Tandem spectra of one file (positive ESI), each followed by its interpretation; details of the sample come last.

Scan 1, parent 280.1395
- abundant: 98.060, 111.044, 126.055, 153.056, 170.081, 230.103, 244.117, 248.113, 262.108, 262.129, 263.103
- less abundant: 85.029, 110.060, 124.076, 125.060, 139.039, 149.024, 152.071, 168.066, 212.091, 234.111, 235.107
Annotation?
Main product ions: 262.129 C11H20NO6+, 248.113 C10H18NO6+, 230.103 C10H16NO5+, 126.055 C6H8NO2+, 111.044 C6H7O2+, 98.060 C5H8NO+. Likely formula C11H21NO7 ([M+H]+, ion C11H22NO7+). Retention time: 0.9 min.

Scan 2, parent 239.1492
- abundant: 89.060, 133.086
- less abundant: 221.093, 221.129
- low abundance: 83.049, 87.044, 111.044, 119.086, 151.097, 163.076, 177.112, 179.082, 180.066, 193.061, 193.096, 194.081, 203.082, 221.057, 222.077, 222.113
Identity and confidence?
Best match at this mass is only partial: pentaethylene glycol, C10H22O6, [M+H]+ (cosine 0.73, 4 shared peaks). Ranked ion formulas (unconfirmed): C10H23O6+, score 0.68. Top candidate: [M+H]+ of C10H22O6. If C10H23O6+: main product ions: 133.086 C6H13O3+, 89.060 C4H9O2+. Retention time: 0.9 min.

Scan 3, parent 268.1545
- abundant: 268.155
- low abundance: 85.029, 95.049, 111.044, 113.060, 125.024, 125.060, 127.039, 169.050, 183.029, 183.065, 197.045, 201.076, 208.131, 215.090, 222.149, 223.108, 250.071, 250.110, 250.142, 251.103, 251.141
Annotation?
Ion formula probably C14H22NO4+. A better scan would help confirm this. Retention time: 1.0 min.

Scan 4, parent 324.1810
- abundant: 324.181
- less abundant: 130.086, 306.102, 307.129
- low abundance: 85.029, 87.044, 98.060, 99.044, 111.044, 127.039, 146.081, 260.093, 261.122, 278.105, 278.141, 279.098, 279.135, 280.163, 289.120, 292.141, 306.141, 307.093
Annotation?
Ion formula probably C17H26NO5+. This ion alone may not settle the call. Retention time: 1.0 min.

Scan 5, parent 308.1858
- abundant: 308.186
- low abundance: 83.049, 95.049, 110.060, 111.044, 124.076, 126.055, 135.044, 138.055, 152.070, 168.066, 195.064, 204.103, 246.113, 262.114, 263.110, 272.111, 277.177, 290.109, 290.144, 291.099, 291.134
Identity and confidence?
Fragment formulas: 152.070 C8H10NO2+, 135.044 C8H7O2+, 111.044 C6H7O2+. Ion formula probably C17H26NO4+. Retention time: 1.0 min.

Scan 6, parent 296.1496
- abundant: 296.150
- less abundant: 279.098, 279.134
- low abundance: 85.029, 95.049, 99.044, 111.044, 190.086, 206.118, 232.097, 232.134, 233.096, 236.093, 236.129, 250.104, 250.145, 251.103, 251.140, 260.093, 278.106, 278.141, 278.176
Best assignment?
Ion formula C15H22NO5+; adduct and structure open. This ion alone may not settle the call. Retention time: 1.0 min.

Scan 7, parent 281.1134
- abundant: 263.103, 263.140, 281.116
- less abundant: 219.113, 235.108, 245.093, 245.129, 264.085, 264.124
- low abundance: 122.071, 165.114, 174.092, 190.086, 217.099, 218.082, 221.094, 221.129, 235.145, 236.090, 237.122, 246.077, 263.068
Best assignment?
Losses from the precursor: H2O to 263.103, 2 H2O to 245.093, CH2O2 to 235.108, CH2O2 + H2O to 217.099. Fragments with one fitting formula: 165.114 C8H13N4+, 122.071 C6H8N3+. Retention time: 1.0 min.

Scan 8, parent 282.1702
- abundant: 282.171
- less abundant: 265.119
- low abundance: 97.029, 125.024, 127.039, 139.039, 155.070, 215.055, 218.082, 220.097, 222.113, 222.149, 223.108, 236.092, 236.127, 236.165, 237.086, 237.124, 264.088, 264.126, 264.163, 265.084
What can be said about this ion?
Peaks explained: 222.113 C12H16NO3+, 139.039 C7H7O3+, 125.024 C6H5O3+. Ion formula probably C15H24NO4+. Retention time: 1.0 min.

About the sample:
Source given for the study: Ocean Environmental Samples
MS platform: Q Exactive
Method: Q Exactive LC-MS
Project: 220420 PlumesBlooms EnvMetabOrbi
MassIVE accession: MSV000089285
